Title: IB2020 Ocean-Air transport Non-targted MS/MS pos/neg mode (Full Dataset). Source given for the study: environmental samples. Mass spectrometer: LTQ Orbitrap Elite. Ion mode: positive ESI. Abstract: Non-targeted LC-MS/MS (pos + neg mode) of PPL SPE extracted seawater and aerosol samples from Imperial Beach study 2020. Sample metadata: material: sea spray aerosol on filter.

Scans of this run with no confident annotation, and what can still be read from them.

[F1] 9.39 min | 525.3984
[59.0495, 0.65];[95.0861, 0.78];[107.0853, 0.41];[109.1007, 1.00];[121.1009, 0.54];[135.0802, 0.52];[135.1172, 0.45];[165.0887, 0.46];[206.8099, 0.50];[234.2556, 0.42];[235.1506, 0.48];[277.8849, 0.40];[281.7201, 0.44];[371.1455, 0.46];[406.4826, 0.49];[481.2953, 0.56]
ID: C27H57O9+; most likely C27H56O9 as [M+H]+. No structure assigned. A better scan would help confirm this.
Annotated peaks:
135.1172 = C10H15+
135.0802 = C9H11O+
121.1009 = C9H13+
109.1007 = C8H13+
107.0853 = C8H11+
95.0861 = C7H11+
59.0495 = C3H7O+

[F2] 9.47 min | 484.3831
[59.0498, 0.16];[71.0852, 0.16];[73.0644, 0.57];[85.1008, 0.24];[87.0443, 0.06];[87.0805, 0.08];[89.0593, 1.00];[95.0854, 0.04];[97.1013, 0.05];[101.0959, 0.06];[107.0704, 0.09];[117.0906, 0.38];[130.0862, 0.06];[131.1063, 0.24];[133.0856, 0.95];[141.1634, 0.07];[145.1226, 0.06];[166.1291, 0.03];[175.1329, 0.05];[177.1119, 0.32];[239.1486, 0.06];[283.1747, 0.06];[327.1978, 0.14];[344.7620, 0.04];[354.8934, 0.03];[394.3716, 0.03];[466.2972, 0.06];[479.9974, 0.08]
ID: C24H54NO8+; most likely C24H50O8 as [M+NH4]+. No structure assigned.
Annotated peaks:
283.1747 = C12H27O7+
239.1486 = C10H23O6+
177.1119 = C8H17O4+
175.1329 = C9H19O3+
145.1226 = C8H17O2+
141.1634 = C10H21+
133.0856 = C6H13O3+
131.1063 = C7H15O2+
117.0906 = C6H13O2+
107.0704 = C4H11O3+
101.0959 = C6H13O+
97.1013 = C7H13+
89.0593 = C4H9O2+
87.0805 = C5H11O+
87.0443 = C4H7O2+
85.1008 = C6H13+
73.0644 = C4H9O+
71.0852 = C5H11+
59.0498 = C3H7O+
Structure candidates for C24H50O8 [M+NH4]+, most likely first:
CCCCCCCCCCOCCOCCOCCOCCOCCOCCOCCO: 44%
other: 56%

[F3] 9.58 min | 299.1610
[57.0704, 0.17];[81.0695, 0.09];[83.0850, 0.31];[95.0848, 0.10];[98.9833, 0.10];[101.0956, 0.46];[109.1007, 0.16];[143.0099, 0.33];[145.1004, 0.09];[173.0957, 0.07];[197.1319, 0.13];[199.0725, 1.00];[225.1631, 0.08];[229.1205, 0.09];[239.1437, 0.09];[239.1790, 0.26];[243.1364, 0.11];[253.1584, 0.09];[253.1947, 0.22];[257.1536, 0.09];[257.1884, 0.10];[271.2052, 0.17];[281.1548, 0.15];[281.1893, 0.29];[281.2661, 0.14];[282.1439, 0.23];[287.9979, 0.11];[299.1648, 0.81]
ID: Tentatively Bis(2-butoxyethyl) hydrogen phosphate, CCCCOCCOP(=O)(O)OCCOCCCC (C12H27O6P, [M+H]+).
Annotated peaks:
199.0725 = C6H16O5P+
145.1004 = C11H13+
143.0099 = C2H8O5P+
109.1007 = C8H13+
101.0956 = C6H13O+
98.9833 = H4O4P+
95.0848 = C7H11+
83.0850 = C6H11+
81.0695 = C6H9+
57.0704 = C4H9+
Structure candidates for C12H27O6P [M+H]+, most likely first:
Bis(2-butoxyethyl) hydrogen phosphate, CCCCOCCOP(=O)(O)OCCOCCCC: 68%
other: 32%

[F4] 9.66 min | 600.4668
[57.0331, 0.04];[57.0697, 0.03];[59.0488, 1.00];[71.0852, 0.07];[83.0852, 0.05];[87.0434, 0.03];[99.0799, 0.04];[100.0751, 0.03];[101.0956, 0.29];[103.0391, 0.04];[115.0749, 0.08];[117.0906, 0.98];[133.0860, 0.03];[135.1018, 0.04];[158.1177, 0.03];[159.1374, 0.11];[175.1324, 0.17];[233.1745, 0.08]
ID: C30H66NO10+; most likely C30H62O10 as [M+NH4]+. No structure assigned.
Annotated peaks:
233.1745 = C12H25O4+
175.1324 = C9H19O3+
159.1374 = C9H19O2+
117.0906 = C6H13O2+
115.0749 = C6H11O2+
103.0391 = C4H7O3+
101.0956 = C6H13O+
99.0799 = C6H11O+
83.0852 = C6H11+
71.0852 = C5H11+
59.0488 = C3H7O+
57.0331 = C3H5O+

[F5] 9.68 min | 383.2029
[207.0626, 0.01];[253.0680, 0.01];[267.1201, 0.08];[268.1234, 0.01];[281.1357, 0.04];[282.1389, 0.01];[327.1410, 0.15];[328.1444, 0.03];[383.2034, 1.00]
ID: [M+Na]+ of C18H32O7, probably Tributyl citrate, CCCCOC(=O)CC(O)(CC(=O)OCCCC)C(=O)OCCCC.
Annotated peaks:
383.2034 = C18H32NaO7+ (precursor)
327.1410 = C14H24NaO7+ (loss of C4H8)
281.1357 = C13H22NaO5+
267.1201 = C12H20NaO5+
253.0680 = C10H14NaO6+
207.0626 = C9H12NaO4+
Structure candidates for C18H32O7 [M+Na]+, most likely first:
Tributyl citrate, CCCCOC(=O)CC(O)(CC(=O)OCCCC)C(=O)OCCCC: 86%
tris(2-methylpropyl) 2-hydroxypropane-1,2,3-tricarboxylate, CC(C)COC(=O)CC(O)(CC(=O)OCC(C)C)C(=O)OCC(C)C: 6%
other: 8%

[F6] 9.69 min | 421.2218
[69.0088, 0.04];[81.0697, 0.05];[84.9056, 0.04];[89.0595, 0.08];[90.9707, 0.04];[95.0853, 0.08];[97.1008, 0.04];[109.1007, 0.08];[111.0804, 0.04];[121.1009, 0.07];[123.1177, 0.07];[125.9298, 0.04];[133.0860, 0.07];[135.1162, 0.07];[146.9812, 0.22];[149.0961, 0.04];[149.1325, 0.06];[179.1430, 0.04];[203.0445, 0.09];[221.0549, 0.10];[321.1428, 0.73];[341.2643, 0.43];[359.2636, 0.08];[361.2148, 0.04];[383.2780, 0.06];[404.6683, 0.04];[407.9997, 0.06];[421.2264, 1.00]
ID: Neutral losses: SO3 to 341.2643. Fragments with one fitting formula: 135.1162 C10H15+, 121.1009 C9H13+, 111.0804 C7H11O+, 109.1007 C8H13+, 95.0853 C7H11+, 89.0595 C4H9O2+, 81.0697 C6H9+. No formula scored well. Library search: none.

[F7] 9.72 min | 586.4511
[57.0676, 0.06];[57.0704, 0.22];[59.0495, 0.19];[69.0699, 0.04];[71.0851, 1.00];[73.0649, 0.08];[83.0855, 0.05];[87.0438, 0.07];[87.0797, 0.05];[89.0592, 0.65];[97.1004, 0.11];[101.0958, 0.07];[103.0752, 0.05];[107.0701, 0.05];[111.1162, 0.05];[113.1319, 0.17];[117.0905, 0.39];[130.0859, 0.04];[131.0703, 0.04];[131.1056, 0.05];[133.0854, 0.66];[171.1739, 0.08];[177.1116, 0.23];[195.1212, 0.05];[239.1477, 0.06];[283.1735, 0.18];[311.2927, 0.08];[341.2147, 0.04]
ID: [M+NH4]+ of C29H60O10; a weak lead is CCCCCCCCCCCOCCOCCOCCOCCOCCOCCOCCOCCOCCO or something close to it. Likely class: Organooxygen compounds.
Annotated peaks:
311.2927 = C20H39O2+
283.1735 = C12H27O7+
239.1477 = C10H23O6+
195.1212 = C8H19O5+
177.1116 = C8H17O4+
171.1739 = C11H23O+
133.0854 = C6H13O3+
131.1056 = C7H15O2+
117.0905 = C6H13O2+
113.1319 = C8H17+
111.1162 = C8H15+
107.0701 = C4H11O3+
103.0752 = C5H11O2+
101.0958 = C6H13O+
97.1004 = C7H13+
89.0592 = C4H9O2+
87.0797 = C5H11O+
87.0438 = C4H7O2+
83.0855 = C6H11+
73.0649 = C4H9O+
71.0851 = C5H11+
59.0495 = C3H7O+
57.0704 = C4H9+

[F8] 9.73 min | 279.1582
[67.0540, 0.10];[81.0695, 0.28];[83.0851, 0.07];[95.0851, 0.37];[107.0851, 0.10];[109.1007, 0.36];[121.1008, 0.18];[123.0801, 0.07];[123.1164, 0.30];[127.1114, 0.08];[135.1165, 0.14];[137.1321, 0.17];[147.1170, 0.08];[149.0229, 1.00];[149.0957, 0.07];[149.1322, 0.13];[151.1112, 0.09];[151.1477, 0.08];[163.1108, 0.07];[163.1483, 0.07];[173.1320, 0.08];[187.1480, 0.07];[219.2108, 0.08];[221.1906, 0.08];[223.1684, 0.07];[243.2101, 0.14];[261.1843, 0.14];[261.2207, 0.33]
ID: C16H23O4+; most likely C16H22O4 as [M+H]+. No structure assigned.
Annotated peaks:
223.1684 = C14H23O2+ (loss of C2O2)
187.1480 = C14H19+ (loss of C2H4O4)
173.1320 = C13H17+
163.1483 = C12H19+
163.1108 = C11H15O+
151.1477 = C11H19+
151.1112 = C10H15O+
149.1322 = C11H17+
149.0957 = C10H13O+
149.0229 = C8H5O3+
147.1170 = C11H15+
137.1321 = C10H17+
135.1165 = C10H15+
127.1114 = C8H15O+
123.1164 = C9H15+
123.0801 = C8H11O+
121.1008 = C9H13+
109.1007 = C8H13+
107.0851 = C8H11+
95.0851 = C7H11+
83.0851 = C6H11+
81.0695 = C6H9+
67.0540 = C5H7+
Structure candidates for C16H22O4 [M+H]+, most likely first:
Dibutyl phthalate, CCCCOC(=O)c1ccccc1C(=O)OCCCC: 20%
Diisobutyl phthalate, CC(C)COC(=O)c1ccccc1C(=O)OCC(C)C: 11%
MEHP, CCCCC(CC)COC(=O)c1ccccc1C(=O)O: 6%
Octyl hydrogen phthalate, CCCCCCCCOC(=O)c1ccccc1C(=O)O: 4%
other: 59%

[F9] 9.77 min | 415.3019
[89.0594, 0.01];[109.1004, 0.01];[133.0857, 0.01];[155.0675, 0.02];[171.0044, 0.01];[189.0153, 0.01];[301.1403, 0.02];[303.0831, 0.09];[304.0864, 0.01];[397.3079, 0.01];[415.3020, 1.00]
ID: The ion is C21H44NaO6+. Another ion of the same compound would help confirm this.

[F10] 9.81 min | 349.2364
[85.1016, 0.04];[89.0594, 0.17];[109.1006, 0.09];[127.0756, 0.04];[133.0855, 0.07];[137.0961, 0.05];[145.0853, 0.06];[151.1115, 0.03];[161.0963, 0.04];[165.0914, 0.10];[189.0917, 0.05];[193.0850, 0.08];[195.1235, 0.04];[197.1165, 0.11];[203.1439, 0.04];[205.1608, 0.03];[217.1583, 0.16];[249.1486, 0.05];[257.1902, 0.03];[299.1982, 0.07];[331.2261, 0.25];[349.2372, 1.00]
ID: Tentatively COC(=O)CC1(C)CCC2(O1)C(C)=CC(=O)C1C(C)(C)CCCC12C (C21H32O4, [M+H]+).
Annotated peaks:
349.2372 = C21H33O4+ (precursor)
331.2261 = C21H31O3+ (loss of H2O)
217.1583 = C15H21O+
197.1165 = C11H17O3+
193.0850 = C11H13O3+
161.0963 = C11H13O+
151.1115 = C10H15O+
145.0853 = C7H13O3+
137.0961 = C9H13O+
127.0756 = C7H11O2+
109.1006 = C8H13+
85.1016 = C6H13+
Structure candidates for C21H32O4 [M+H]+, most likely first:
COC(=O)CC1(C)CCC2(O1)C(C)=CC(=O)C1C(C)(C)CCCC12C: 56%
other: 44%

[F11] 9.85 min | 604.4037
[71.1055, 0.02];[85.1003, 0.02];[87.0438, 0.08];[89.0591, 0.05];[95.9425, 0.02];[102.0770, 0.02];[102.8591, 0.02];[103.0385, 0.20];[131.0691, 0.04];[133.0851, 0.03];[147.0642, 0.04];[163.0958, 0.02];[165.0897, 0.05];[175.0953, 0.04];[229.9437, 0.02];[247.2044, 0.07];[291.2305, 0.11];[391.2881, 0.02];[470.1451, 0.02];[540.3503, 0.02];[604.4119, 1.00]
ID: Ranked ion formulas (unconfirmed): C31H58NO10+ 0.51. Assuming C31H58NO10+: fragments: 540.3503 C29H50NO8+, 291.2305 C19H31O2+, 247.2044 C17H27O+, 175.0953 C8H15O4+, 165.0897 C10H13O2+, 163.0958 C7H15O4+, 147.0642 C6H11O4+, 133.0851 C6H13O3+, 131.0691 C6H11O3+, 103.0385 C4H7O3+, 89.0591 C4H9O2+, 87.0438 C4H7O2+, 85.1003 C6H13+. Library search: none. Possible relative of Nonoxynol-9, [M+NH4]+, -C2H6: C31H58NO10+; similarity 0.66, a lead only.

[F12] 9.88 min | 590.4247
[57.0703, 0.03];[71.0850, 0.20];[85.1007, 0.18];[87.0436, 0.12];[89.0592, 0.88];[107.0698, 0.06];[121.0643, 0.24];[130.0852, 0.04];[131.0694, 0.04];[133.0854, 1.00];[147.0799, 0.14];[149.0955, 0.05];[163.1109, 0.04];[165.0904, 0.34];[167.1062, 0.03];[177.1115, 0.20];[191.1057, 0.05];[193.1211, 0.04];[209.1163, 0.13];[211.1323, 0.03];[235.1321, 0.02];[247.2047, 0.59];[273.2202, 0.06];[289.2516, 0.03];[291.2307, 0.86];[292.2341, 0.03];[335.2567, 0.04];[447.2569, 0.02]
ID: [M+NH4]+ of C31H56O9; a weak lead is CCCCCCCCCc1ccc(OCCOCCOCCOCCOCCOCCOCCOCCO)cc1 or something close to it.
Annotated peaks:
291.2307 = C19H31O2+
273.2202 = C19H29O+
247.2047 = C17H27O+
209.1163 = C12H17O3+
191.1057 = C12H15O2+
165.0904 = C10H13O2+
149.0955 = C10H13O+
147.0799 = C10H11O+
121.0643 = C8H9O+
107.0698 = C4H11O3+
87.0436 = C4H7O2+
85.1007 = C6H13+
71.0850 = C5H11+
Structure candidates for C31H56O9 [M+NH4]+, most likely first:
CCCCCCCCCc1ccc(OCCOCCOCCOCCOCCOCCOCCOCCO)cc1: 30%
CCCCCCC(C)(C)c1ccc(OCCOCCOCCOCCOCCOCCOCCOCCO)cc1: 20%
other: 50%

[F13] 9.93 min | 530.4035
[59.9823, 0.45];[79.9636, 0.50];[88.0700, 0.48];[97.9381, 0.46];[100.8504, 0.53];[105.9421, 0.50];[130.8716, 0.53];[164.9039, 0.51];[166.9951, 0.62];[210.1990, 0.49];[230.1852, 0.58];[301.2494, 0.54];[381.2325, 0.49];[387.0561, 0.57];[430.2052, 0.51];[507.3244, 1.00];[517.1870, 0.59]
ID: The ion is C29H56NO7+. A better scan would help confirm this. Much of the strong signal is not assigned to this ion.

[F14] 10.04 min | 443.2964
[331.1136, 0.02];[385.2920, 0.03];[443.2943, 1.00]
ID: Ion formula probably C22H44NaO7+.
Annotated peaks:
443.2943 = C22H44NaO7+ (precursor)
385.2920 = C20H42NaO5+ (loss of C2H2O2)
Structure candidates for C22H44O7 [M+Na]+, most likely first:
3,6,9,12,15-Pentaoxaheptacosanoicacid, CCCCCCCCCCCCOCCOCCOCCOCCOCC(=O)O: 13%
other: 87%

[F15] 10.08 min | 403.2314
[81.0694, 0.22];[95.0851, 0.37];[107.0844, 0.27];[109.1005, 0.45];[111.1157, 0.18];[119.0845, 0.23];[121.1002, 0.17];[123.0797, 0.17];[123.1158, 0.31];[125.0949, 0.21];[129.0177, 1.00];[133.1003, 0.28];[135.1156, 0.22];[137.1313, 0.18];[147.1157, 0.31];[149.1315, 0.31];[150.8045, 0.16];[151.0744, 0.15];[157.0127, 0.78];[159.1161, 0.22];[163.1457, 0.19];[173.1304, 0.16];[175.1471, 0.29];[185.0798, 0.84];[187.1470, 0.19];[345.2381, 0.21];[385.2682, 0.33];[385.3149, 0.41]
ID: Ion formula probably C20H35O8+.
Annotated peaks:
187.1470 = C14H19+
185.0798 = C9H13O4+
175.1471 = C13H19+
159.1161 = C12H15+
157.0127 = C6H5O5+
151.0744 = C9H11O2+
149.1315 = C11H17+
147.1157 = C11H15+
137.1313 = C10H17+
135.1156 = C10H15+
133.1003 = C10H13+
129.0177 = C5H5O4+
125.0949 = C8H13O+
123.1158 = C9H15+
123.0797 = C8H11O+
121.1002 = C9H13+
119.0845 = C9H11+
111.1157 = C8H15+
109.1005 = C8H13+
107.0844 = C8H11+
95.0851 = C7H11+
81.0694 = C6H9+

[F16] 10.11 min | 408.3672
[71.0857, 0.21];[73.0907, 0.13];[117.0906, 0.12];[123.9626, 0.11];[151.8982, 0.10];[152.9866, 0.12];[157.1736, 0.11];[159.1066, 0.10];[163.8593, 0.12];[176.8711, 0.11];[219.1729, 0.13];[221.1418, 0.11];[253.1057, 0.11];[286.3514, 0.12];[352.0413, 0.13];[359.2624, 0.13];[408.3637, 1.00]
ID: The ion is C22H50NO5+. A better scan would help confirm this.

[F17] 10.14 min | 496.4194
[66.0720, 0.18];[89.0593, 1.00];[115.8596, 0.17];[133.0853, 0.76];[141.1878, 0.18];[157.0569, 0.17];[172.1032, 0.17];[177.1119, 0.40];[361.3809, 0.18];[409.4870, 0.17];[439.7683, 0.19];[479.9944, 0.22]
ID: C26H58NO7+; most likely C26H54O7 as [M+NH4]+. No structure assigned. A better scan would help confirm this.
Structure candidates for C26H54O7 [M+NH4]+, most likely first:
3,6,9,12,15,18-Hexaoxadotriacontan-1-ol, CCCCCCCCCCCCCCOCCOCCOCCOCCOCCOCCO: 28%
CCCCCCCCCCCCC(C)OCCOCCOCCOCCOCCOCCO (in silico): 5%
other: 67%

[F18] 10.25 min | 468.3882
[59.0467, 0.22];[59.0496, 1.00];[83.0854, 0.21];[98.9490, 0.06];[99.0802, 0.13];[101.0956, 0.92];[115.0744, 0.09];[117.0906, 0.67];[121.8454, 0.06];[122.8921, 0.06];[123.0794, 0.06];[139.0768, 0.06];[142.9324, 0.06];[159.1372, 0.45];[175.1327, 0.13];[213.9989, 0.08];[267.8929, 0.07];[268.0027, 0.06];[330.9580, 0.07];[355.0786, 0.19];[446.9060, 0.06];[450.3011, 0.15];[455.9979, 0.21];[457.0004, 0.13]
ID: C24H54NO7+; most likely C24H50O7 as [M+NH4]+. No structure assigned. A better scan would help confirm this.
Annotated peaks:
175.1327 = C9H19O3+
159.1372 = C9H19O2+
123.0794 = C8H11O+
117.0906 = C6H13O2+
115.0744 = C6H11O2+
101.0956 = C6H13O+
99.0802 = C6H11O+
83.0854 = C6H11+
59.0496 = C3H7O+
Structure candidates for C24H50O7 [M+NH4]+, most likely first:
Hexaethylene glycol monododecyl ether, CCCCCCCCCCCCOCCOCCOCCOCCOCCOCCO: 10%
CCCCCCCCCCC(C)OCCOCCOCCOCCOCCOCCO (in silico): 7%
CC(C)CC(C)CC(CC(C)C)OCCOCCOCCOCCOCCOCCO: 3%
other: 80%

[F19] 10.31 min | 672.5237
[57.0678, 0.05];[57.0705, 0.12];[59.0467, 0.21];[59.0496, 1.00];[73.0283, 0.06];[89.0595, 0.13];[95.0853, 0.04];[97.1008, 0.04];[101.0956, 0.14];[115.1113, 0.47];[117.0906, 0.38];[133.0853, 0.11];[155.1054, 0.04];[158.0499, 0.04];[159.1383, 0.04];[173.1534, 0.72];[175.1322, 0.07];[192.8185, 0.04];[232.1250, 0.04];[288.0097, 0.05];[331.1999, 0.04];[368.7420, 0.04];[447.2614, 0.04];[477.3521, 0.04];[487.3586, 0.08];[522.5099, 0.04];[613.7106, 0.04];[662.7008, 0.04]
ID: C34H74NO11+; most likely C34H70O11 as [M+NH4]+. No structure assigned. Likely class: Organooxygen compounds.
Annotated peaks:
175.1322 = C9H19O3+
173.1534 = C10H21O2+
159.1383 = C9H19O2+
133.0853 = C6H13O3+
117.0906 = C6H13O2+
115.1113 = C7H15O+
101.0956 = C6H13O+
89.0595 = C4H9O2+
73.0283 = C3H5O2+
59.0496 = C3H7O+
57.0705 = C4H9+
Structure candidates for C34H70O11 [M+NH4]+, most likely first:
CCCCOC(C)COC(C)COC(C)COC(C)COC(C)COC(C)COC(C)COC(C)COC(C)COC(C)CO: 23%
CCCCOCC(C)OCC(C)OCC(C)OCC(C)OCC(C)OCC(C)OCC(C)OCC(C)OCC(C)OCC(C)O (in silico): 15%
other: 62%
